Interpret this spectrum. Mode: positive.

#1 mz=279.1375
strong (>30%): 279.137 [C19H19O2+ (precursor)] 147.080 [C10H11O+ (C9H8O lost)] 133.065 [C9H9O+ (C10H10O lost)] 121.065 [C8H9O+ (C11H10O lost)] 80.948
medium (5-30%): 250.888 135.080 [C9H11O+ (C10H8O lost)] 107.049 [C7H7O+ (C12H12O lost)] 91.921 91.054 [C7H7+ (C12H12O2 lost)] 84.960
Annotation: Ion formula probably C19H19O2+. Confidence 0.62. Retention time: 5.4 min.
Structure candidates for C19H18O2 [M+H]+, most likely first: 3-(4-methoxyphenyl)-5-phenylcyclohex-2-en-1-one, COc1ccc(C2=CC(=O)CC(c3ccccc3)C2)cc1 (0.14); 1-[4-[(E)-3-(4-acetylphenyl)prop-2-enyl]phenyl]ethanone, CC(=O)c1ccc(C=CCc2ccc(C(C)=O)cc2)cc1 (0.03); something else (0.83)

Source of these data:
Instrument: Q Exactive
This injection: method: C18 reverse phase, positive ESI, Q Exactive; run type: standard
Project: ONR Primary Bile acids
